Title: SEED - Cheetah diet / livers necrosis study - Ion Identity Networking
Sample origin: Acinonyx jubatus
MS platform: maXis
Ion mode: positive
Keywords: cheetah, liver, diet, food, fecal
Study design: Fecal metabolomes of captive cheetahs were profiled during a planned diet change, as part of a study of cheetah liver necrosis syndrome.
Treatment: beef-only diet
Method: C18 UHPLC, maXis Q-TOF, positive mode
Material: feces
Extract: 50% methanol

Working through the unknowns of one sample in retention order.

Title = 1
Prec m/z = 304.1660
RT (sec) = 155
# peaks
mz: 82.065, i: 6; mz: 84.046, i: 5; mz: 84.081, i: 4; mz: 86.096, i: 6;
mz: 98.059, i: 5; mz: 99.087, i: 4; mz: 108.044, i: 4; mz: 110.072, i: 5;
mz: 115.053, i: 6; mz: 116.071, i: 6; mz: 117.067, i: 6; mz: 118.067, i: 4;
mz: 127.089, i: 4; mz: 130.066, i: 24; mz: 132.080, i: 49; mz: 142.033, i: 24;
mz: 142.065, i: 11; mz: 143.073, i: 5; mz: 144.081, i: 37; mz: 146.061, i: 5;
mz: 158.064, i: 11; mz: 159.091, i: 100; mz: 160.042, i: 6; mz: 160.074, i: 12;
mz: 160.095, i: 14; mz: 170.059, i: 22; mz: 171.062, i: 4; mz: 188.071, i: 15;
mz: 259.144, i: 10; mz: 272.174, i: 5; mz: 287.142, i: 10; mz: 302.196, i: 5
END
Mass differences fit CH3NO to 259.144. Tentatively tryptophylvaline, CC(C)C(NC(=O)C(N)Cc1c[nH]c2ccccc12)C(=O)O or a related isomer (C16H21N3O3, [M+H]+). Class: Carboxylic acids and derivatives. Confidence 0.69.
Candidates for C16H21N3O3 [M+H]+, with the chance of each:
- tryptophylvaline, CC(C)C(NC(=O)C(N)Cc1c[nH]c2ccccc12)C(=O)O 69%
- not listed 31%

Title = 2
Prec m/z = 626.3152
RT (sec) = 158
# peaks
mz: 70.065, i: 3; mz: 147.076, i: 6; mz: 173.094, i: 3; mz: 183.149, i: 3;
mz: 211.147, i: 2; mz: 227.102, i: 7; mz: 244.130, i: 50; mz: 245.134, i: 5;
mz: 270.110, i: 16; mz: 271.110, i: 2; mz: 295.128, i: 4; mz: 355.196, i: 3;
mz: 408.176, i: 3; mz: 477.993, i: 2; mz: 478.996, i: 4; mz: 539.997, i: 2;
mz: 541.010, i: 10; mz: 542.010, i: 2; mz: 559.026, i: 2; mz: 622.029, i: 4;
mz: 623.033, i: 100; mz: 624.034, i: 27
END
Tentative composition C27H44N7O10+. Much of the strong signal is not assigned to this ion.

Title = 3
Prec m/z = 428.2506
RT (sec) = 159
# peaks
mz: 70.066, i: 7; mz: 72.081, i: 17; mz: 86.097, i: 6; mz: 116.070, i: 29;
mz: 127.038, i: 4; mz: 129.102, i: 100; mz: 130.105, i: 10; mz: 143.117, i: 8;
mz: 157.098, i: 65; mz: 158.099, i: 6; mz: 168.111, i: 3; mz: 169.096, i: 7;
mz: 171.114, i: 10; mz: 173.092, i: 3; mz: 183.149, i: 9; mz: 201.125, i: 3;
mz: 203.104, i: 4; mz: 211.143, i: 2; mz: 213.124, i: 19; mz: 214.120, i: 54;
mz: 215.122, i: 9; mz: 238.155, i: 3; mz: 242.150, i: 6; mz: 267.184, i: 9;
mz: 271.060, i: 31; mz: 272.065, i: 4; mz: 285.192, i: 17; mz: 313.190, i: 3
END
Fragments: 285.192 C13H25N4O3+, 213.124 C10H17N2O3+, 129.102 C6H13N2O+, 116.070 C5H10NO2+. Tentatively CC(C)C(NC(=O)CN)C(=O)NCC(=O)NC(C(=O)N1CCCC1C(=O)O)C(C)C or a related isomer (C19H33N5O6, [M+H]+). Confidence 0.60.
Candidates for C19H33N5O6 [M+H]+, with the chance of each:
- CC(C)C(NC(=O)CN)C(=O)NCC(=O)NC(C(=O)N1CCCC1C(=O)O)C(C)C 60%
- not listed 40%

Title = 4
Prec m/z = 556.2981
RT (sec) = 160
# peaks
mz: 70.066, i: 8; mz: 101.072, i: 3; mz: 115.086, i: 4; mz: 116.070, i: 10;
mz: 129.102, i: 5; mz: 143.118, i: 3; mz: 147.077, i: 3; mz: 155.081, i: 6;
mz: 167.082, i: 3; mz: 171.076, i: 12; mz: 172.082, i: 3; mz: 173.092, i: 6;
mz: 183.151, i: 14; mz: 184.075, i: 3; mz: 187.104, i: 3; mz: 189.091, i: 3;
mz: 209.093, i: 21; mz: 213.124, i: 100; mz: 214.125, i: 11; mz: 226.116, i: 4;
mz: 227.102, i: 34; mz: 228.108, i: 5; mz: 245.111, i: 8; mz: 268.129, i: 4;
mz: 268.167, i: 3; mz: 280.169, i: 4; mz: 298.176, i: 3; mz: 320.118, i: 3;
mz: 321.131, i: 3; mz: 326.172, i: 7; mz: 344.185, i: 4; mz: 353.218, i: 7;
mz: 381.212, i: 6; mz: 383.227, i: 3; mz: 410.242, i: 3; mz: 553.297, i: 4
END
Peaks explained: 227.102 C10H15N2O4+, 213.124 C10H17N2O3+, 209.093 C10H13N2O3+, 171.076 C7H11N2O3+. Tentative composition C25H42N5O9+. Confidence 0.65.

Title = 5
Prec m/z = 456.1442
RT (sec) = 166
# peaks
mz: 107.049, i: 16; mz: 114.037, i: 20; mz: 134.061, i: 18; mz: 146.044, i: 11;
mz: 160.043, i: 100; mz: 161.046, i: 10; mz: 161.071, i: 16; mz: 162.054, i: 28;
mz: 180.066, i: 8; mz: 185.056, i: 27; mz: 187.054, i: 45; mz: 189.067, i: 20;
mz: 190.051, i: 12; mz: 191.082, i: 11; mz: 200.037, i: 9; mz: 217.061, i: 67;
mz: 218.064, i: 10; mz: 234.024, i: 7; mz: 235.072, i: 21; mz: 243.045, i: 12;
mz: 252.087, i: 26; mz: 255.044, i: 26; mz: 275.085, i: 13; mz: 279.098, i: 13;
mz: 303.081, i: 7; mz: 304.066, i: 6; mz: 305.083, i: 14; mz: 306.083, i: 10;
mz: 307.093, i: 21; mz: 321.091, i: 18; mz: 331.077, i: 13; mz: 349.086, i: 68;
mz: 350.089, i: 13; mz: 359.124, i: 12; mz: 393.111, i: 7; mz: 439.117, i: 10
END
Mass differences fit NH3 to 439.117. Tentative composition C19H26N3O8S+. Confidence 0.65.

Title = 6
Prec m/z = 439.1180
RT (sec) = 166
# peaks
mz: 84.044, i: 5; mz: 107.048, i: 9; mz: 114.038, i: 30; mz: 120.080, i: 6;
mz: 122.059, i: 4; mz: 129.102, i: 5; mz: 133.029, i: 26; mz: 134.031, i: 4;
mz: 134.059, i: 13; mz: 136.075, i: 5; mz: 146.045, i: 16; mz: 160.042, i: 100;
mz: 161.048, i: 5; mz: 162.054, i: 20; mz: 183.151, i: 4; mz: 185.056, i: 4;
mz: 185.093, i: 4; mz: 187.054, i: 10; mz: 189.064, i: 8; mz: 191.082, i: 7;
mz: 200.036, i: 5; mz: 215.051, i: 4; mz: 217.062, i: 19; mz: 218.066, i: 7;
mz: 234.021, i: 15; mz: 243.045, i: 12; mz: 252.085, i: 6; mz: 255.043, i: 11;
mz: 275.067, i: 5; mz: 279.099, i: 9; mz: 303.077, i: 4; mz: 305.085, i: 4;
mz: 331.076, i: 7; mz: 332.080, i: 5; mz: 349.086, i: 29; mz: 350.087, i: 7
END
Tentative composition C19H23N2O8S+. Confidence 0.69.

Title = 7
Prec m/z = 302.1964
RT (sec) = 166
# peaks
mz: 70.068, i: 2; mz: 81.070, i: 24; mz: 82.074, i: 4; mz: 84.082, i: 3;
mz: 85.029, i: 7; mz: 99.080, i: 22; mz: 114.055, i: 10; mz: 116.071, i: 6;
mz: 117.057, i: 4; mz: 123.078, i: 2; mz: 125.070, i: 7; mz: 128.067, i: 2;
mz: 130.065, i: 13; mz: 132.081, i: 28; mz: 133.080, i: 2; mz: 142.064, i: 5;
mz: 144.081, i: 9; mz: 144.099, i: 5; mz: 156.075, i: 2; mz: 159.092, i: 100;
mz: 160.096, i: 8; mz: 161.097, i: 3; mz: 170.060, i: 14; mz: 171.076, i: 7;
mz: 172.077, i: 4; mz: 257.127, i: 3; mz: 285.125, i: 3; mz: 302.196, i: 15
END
Tentative composition C15H28NO5+. A better scan would help confirm this. Much of the strong signal is not assigned to this ion.

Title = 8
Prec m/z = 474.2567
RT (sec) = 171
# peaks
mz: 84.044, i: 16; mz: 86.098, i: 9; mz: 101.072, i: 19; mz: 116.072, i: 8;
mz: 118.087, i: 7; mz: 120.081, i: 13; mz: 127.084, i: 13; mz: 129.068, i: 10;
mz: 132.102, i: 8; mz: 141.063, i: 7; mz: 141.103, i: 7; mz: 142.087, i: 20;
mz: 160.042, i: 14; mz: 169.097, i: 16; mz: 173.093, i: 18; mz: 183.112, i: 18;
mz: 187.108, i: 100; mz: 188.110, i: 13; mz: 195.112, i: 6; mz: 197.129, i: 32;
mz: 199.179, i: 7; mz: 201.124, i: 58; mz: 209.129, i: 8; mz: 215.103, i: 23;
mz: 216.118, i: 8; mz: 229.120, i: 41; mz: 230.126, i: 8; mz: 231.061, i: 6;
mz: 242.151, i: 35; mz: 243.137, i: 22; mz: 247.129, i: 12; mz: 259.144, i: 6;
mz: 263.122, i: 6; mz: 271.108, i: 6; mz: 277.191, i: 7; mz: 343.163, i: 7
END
Assigned ions: 201.124 C9H17N2O3+, 197.129 C10H17N2O2+, 187.108 C8H15N2O3+. C20H36N5O8+; most likely C20H35N5O8 as [M+H]+. No structure assigned. Confidence 0.89.

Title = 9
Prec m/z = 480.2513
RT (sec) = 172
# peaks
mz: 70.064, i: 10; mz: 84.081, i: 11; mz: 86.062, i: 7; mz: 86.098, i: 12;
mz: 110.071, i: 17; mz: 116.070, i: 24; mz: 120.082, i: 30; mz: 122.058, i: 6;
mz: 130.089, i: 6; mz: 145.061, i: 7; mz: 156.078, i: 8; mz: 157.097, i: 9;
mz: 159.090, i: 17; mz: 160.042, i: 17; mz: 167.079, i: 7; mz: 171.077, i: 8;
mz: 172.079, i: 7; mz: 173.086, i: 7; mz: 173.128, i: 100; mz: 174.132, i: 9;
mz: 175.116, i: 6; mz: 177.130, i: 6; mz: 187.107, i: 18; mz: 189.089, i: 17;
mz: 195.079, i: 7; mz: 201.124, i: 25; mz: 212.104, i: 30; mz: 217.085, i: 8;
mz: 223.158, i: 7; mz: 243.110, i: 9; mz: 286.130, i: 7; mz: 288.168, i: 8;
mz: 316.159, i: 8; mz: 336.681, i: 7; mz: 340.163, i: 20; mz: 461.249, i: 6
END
By mass alone: 173.128 C8H17N2O2+, 145.061 C5H9N2O3+, 116.070 C5H10NO2+.

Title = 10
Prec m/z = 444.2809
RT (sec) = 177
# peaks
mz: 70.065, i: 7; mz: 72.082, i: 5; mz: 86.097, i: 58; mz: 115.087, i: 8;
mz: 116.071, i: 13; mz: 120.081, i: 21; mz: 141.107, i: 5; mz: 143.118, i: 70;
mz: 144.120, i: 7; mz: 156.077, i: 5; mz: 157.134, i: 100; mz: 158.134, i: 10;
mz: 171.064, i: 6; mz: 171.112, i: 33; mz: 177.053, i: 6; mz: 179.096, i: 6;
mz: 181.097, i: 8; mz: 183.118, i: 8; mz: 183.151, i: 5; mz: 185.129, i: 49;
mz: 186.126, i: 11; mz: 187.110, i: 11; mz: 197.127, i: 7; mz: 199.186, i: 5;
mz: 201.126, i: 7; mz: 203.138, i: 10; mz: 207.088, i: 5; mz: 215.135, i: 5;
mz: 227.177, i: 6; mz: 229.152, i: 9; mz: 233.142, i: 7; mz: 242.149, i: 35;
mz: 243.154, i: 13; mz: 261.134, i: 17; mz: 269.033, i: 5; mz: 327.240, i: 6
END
C20H38N5O6+; most likely C20H37N5O6 as [M+H]+. No structure assigned. Class: Polypeptides. Confidence 0.85.

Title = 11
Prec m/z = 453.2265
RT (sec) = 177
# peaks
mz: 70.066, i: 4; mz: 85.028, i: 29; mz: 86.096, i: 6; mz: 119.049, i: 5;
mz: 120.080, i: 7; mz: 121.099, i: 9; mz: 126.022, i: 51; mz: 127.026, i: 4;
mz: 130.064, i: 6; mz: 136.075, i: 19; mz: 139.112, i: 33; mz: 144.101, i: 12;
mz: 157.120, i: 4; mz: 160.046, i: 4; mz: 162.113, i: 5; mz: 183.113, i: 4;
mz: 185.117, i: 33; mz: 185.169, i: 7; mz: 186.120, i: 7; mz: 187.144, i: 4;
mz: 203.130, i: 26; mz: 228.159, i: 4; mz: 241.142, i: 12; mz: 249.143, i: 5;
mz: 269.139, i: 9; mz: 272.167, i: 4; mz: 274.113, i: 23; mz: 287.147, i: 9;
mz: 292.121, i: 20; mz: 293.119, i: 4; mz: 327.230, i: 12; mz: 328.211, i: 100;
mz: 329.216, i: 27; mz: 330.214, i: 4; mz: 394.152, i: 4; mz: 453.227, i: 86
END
Peaks explained: 328.211 C17H30NO5+, 185.117 C10H17O3+, 126.022 C2H8NO3S+. C19H37N2O8S+; most likely C19H36N2O8S as [M+H]+. No structure assigned. Confidence 0.87.
Candidates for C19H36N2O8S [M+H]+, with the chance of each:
- C[N+](C)(C)CC(CC(=O)[O-])OC(=O)CCCCCCCCC(=O)NCCS(=O)(=O)O (in silico) 21%
- not listed 79%

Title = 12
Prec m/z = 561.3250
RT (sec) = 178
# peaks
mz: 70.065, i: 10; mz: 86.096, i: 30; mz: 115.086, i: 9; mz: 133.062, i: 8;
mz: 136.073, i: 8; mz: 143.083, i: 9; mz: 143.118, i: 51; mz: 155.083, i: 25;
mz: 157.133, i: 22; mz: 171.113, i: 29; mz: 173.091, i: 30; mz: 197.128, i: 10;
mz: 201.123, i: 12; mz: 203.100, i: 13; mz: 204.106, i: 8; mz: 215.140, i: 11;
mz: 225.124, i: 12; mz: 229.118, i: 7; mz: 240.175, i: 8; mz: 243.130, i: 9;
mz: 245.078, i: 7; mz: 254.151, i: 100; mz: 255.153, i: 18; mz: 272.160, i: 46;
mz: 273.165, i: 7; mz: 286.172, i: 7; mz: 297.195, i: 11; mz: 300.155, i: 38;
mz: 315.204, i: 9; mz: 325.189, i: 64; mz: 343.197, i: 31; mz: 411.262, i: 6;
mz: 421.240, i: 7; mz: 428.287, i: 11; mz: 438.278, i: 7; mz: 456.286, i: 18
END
Assigned ions: 300.155 C13H22N3O5+, 272.160 C12H22N3O4+, 254.151 C12H20N3O3+, 143.118 C7H15N2O+. Tentative composition C24H45N6O9+. Confidence 0.69.

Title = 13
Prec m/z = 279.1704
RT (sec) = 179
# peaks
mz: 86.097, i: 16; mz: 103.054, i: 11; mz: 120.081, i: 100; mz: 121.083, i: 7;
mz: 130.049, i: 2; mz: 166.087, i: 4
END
Tentatively H-Phe-Leu-OH, CC(C)CC(NC(=O)C(N)Cc1ccccc1)C(=O)O or a related isomer (C15H22N2O3, [M+H]+). Class: Carboxylic acids and derivatives. Confidence 0.55.

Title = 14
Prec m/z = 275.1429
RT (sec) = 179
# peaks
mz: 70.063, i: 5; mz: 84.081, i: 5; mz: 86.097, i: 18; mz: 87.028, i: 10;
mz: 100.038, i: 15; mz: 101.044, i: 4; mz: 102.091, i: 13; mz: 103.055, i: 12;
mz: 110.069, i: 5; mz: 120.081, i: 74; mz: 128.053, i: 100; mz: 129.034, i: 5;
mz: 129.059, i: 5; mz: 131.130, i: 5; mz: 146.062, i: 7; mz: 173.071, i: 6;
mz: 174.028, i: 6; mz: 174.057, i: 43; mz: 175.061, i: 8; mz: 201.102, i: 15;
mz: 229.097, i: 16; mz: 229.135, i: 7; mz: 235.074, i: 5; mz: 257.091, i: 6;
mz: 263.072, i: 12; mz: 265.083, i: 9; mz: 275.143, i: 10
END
By mass alone: 102.091 C5H12NO+, 84.081 C5H10N+.

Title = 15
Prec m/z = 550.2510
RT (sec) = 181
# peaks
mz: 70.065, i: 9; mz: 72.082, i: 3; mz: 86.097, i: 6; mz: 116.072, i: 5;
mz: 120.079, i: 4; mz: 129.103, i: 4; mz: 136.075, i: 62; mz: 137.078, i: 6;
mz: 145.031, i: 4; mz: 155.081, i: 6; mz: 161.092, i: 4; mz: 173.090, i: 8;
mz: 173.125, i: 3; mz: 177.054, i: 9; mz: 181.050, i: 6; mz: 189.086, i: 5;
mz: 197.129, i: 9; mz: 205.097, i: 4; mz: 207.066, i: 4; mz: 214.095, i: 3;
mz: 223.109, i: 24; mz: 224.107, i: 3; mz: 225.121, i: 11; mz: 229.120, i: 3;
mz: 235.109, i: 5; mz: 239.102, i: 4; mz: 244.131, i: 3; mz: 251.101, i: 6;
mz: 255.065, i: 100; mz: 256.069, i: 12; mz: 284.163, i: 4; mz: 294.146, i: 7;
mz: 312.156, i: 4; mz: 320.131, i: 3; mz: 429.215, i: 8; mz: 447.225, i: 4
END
Fragment formulas: 255.065 C15H11O4+, 136.075 C8H10NO+. C25H36N5O9+; most likely C25H35N5O9 as [M+H]+. No structure assigned. Confidence 0.78.

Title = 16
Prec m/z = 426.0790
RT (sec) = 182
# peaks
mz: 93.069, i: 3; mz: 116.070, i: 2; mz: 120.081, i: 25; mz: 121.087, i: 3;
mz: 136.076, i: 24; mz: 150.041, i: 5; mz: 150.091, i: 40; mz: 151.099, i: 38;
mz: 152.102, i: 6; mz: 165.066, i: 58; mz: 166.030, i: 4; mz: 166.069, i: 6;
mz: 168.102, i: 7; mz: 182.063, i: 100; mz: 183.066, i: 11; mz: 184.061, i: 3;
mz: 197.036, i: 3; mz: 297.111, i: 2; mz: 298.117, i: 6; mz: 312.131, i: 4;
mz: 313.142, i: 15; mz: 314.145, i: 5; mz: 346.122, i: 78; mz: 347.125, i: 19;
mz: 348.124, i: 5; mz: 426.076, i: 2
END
Mass differences fit SO3 to 346.122. C17H20N3O6S2+; most likely C17H19N3O6S2 as [M+H]+. No structure assigned. Confidence 0.75.
